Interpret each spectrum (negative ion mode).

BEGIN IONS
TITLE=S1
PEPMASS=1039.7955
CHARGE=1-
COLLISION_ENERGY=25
78.0485 43
281.2496 999 C18H33O2-
283.2645 121 C18H35O2-
402.9412 40
1039.8047 197 C60H112O11P- (precursor)
END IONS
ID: Tentatively CCCCCCCCC=CCCCCCCCCCC(=O)OC(COC(=O)CCCCCCCC=CCCCCCCCC)COP(=O)(O)OCC(CO)OC(=O)CCCCCCCCCCCCCCC or a related isomer (C60H113O11P, [M-H]-). Eluted at 944 s.
Structure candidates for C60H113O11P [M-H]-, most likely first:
  0.30 CCCCCCCCC=CCCCCCCCC(=O)OC(CO)COP(=O)(O)OCC(COC(=O)CCCCCCCCCCCCCCCCC)OC(=O)CCCCCCCC=CCCCCCCCC
  0.08 CCCCCCCCC=CCCCCCCCCCC(=O)OCC(COP(=O)(O)OCC(CO)OC(=O)CCCCCCCCCCCCCCC)OC(=O)CCCCCCCC=CCCCCCCCC
  0.08 CCCCCCCCC=CCCCCCCCCCC(=O)OC(COC(=O)CCCCCCCC=CCCCCCCCC)COP(=O)(O)OCC(CO)OC(=O)CCCCCCCCCCCCCCC
  0.54 other

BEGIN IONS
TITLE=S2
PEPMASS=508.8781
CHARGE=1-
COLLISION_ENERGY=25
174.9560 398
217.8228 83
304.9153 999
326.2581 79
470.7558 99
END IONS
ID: Likely inorganic or metal-containing ion. Eluted at 918 s.

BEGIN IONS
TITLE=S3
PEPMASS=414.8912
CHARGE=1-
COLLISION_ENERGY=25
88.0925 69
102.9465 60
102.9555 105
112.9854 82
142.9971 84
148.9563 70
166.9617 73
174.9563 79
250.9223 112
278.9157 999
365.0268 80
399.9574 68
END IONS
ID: Likely inorganic or metal-containing ion. Eluted at 913 s.

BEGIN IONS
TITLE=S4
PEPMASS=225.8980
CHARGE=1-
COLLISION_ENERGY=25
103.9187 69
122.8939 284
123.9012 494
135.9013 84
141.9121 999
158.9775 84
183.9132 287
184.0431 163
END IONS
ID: Likely inorganic or metal-containing ion. Eluted at 917 s.

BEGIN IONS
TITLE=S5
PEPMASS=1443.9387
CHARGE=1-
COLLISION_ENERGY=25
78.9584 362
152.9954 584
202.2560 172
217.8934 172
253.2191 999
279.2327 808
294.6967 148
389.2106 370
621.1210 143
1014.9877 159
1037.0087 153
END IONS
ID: Ion formula probably C81H137O17P2-. Eluted at 915 s.

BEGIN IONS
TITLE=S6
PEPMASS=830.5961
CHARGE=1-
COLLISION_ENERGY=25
76.8849 58
112.9848 82
213.2197 65
281.2497 999 C18H33O2-
287.0427 64
301.9476 126
770.5780 339
END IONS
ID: Ion C45H85NO10P-, likely [M+HCOO]- of C44H84NO8P; structure open. Likely class: Glycerophospholipids. Eluted at 920 s.

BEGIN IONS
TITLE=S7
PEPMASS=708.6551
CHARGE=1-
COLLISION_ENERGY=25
76.6487 138
76.8868 131
301.9510 407
662.6480 999 C43H84NO3- (CH2O2 lost)
END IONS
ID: Ion formula probably C44H86NO5-. Likely class: Sphingolipids. Eluted at 919 s.

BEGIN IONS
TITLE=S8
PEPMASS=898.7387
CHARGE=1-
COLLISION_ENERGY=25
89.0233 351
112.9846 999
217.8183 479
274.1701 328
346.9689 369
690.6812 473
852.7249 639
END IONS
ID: Ion formula probably C52H100NO10-. Some main peaks are unassigned, so the spectrum may be mixed. Eluted at 933 s.

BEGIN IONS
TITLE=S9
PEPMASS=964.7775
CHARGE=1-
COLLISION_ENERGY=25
255.2331 67 C16H31O2-
281.2496 999 C18H33O2-
700.5373 44
964.7753 344 C57H107NO8P- (precursor)
END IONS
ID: Ion formula probably C57H107NO8P-. Eluted at 914 s.

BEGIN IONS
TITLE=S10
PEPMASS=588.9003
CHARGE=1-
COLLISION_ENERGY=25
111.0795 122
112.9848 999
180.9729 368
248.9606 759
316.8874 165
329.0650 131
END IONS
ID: Likely inorganic or metal-containing ion. Eluted at 918 s.

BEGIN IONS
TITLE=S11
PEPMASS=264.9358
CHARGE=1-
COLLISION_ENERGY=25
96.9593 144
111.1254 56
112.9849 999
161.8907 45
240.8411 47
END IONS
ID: Likely inorganic or metal-containing ion. The spectrum may be mixed. Eluted at 919 s.

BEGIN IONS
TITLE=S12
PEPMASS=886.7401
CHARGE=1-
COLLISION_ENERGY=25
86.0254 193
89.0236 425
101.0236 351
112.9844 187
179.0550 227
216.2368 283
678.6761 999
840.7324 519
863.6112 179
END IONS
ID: Ion formula probably C51H100NO10-. Eluted at 925 s.

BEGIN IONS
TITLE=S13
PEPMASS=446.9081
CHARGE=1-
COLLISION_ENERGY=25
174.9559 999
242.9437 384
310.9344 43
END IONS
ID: Likely inorganic or metal-containing ion. Eluted at 916 s.

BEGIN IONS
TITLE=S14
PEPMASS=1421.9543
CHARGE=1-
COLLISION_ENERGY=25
78.9582 338
96.9691 61 H2O4P-
152.9955 575 C3H6O5P-
253.2181 656 C16H29O2-
277.2184 88 C18H29O2-
279.2338 999 C18H31O2-
281.2485 78
305.2489 92 C20H33O2-
389.2110 156 C19H34O6P-
407.2237 57 C26H31O4-
415.2263 309 C21H36O6P-
433.2367 109 C21H38O7P-
669.4565 155
695.4673 144
1421.9546 107 C79H139O17P2- (precursor)
END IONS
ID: Ion C79H139O17P2-, likely [M-H]- of C79H140O17P2; structure open. Likely class: Glycerophospholipids. Eluted at 942 s.

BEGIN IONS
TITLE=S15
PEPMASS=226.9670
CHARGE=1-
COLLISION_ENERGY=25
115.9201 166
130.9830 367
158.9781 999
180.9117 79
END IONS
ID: Likely inorganic or metal-containing ion. Eluted at 917 s.

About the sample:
Sample origin: Homo sapiens
Instrument: ABI Sciex 6600 TripleTOF
Strain: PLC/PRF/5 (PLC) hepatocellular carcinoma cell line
Genotype: wild type
Material: Cultured cells
This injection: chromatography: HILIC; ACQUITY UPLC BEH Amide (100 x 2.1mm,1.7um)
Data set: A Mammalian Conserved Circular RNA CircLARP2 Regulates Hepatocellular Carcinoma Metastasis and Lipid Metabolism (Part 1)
